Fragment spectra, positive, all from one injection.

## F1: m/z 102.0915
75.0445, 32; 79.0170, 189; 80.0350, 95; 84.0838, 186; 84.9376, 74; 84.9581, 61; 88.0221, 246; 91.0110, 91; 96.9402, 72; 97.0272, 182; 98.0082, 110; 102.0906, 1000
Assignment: Best ion formula, uncertain: C5H12NO+. Retention 6.9 min.

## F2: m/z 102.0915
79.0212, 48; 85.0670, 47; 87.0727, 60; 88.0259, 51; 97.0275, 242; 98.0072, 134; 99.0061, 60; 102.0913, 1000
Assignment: Best ion formula, uncertain: C5H12NO+. Retention 6.9 min.

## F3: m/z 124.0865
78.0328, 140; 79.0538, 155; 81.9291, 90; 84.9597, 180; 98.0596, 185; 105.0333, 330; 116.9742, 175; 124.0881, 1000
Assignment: The ion is C6H10N3+. A better scan would help confirm this. Retention 6.9 min.

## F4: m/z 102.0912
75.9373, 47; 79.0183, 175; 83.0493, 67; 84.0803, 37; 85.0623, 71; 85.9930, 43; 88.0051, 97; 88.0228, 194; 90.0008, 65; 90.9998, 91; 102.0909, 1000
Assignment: Best ion formula, uncertain: C5H12NO+. A better scan would help confirm this. Retention 6.9 min.

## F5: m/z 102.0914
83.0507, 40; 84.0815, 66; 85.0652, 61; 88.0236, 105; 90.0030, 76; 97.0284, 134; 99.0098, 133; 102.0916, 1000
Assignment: Best ion formula, uncertain: C5H12NO+. A better scan would help confirm this. Retention 7.0 min.

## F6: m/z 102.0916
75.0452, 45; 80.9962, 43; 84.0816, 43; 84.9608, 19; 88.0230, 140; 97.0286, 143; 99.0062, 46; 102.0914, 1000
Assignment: Best ion formula, uncertain: C5H12NO+. Retention 7.0 min.

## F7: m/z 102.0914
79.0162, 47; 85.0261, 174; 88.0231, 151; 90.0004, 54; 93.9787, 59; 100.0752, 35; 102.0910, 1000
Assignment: Best ion formula, uncertain: C5H12NO+. Retention 7.0 min.

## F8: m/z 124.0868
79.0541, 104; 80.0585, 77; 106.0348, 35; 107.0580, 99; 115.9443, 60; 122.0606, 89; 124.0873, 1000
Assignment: The ion is C6H10N3+. A better scan would help confirm this. Retention 7.0 min.

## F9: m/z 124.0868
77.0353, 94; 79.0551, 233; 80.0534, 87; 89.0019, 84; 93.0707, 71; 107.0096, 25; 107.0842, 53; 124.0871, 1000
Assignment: Best ion formula, uncertain: C6H10N3+. Retention 7.0 min.

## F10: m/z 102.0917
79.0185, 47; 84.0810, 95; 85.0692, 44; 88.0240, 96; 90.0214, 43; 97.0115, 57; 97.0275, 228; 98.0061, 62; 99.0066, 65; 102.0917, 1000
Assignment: Best ion formula, uncertain: C5H12NO+. Retention 7.0 min.

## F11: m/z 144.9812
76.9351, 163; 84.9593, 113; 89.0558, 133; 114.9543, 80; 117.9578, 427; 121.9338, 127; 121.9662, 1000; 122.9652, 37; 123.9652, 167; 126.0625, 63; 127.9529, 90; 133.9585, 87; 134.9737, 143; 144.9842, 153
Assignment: Reads as inorganic or metal-containing ion. Retention 7.0 min.

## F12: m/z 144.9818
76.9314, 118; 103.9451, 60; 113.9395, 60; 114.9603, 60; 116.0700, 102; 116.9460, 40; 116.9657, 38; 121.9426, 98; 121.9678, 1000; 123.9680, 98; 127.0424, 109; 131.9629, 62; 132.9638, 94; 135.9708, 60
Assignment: Reads as inorganic or metal-containing ion. Retention 7.1 min.

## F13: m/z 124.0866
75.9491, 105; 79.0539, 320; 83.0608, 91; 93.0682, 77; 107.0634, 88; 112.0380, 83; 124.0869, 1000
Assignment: The ion is C6H10N3+. A better scan would help confirm this. Retention 7.1 min.

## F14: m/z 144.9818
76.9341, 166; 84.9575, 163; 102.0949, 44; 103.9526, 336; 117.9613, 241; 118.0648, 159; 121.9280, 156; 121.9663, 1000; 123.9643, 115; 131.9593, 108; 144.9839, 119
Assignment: Reads as inorganic or metal-containing ion. Retention 7.1 min.

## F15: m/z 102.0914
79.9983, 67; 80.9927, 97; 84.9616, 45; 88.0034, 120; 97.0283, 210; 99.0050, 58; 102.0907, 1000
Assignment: Best ion formula, uncertain: C5H12NO+. A better scan would help confirm this. Retention 7.1 min.

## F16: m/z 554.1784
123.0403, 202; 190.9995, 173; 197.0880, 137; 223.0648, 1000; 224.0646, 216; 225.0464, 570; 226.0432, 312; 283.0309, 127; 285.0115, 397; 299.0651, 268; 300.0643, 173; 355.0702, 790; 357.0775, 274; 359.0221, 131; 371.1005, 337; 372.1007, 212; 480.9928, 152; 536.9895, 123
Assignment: Reads as siloxane background ion. A better scan would help confirm this. Retention 7.1 min.

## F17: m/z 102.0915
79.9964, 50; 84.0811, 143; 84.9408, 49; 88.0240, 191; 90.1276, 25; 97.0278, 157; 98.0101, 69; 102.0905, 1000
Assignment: Best ion formula, uncertain: C5H12NO+. Retention 7.1 min.

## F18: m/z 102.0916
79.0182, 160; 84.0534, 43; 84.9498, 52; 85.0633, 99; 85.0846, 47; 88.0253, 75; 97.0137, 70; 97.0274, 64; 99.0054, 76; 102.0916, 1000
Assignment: Best ion formula, uncertain: C5H12NO+. Retention 7.1 min.

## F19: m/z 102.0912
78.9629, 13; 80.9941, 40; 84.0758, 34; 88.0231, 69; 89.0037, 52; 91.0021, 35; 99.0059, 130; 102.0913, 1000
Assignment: The ion is C5H12NO+. A better scan would help confirm this. Retention 7.1 min.

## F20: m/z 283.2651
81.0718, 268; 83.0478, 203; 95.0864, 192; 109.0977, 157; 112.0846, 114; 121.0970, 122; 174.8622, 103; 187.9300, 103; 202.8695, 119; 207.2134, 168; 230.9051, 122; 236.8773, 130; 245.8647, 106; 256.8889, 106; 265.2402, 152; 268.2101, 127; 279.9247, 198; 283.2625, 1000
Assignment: Best ion formula, uncertain: C18H35O2+. A better scan would help confirm this. Some main peaks are unassigned, so the spectrum may be mixed. Retention 7.2 min.

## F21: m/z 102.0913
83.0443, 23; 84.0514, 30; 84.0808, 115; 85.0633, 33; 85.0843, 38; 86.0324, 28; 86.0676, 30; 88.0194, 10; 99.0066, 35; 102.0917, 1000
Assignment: The ion is C5H12NO+. Retention 7.2 min.

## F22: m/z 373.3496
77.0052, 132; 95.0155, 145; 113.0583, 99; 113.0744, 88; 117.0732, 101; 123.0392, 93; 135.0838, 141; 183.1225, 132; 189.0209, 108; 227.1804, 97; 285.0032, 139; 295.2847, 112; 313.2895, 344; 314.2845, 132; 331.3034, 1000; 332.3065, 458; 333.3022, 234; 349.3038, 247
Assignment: Losses from the precursor: C3H6 to 331.3034. No formula scored well. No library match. Retention 7.2 min.

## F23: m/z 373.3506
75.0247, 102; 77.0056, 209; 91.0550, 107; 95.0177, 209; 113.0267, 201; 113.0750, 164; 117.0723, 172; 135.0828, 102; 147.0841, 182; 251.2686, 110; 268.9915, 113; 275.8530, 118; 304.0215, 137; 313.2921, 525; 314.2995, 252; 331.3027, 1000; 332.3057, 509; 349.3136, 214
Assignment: Best ion formula, uncertain: C23H49OS+. Retention 7.2 min.

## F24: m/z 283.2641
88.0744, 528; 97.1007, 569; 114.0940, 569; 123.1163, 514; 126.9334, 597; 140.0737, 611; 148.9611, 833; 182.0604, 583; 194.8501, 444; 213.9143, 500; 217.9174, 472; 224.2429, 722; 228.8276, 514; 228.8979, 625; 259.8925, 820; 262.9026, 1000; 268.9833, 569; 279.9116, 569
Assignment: Fragments with one fitting formula: 123.1163 C9H15+, 97.1007 C7H13+. No formula scored well. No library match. Retention 7.2 min.

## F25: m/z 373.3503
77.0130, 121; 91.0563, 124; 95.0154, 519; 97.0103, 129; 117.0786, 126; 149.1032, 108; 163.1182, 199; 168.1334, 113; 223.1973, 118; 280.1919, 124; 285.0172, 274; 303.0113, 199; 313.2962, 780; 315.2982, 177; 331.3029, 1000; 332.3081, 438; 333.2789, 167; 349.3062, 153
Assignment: Losses from the precursor: C3H6 to 331.3029. No formula scored well. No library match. Retention 7.2 min.

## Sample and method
Acquired on: maXis
Run type: blank
Dataset: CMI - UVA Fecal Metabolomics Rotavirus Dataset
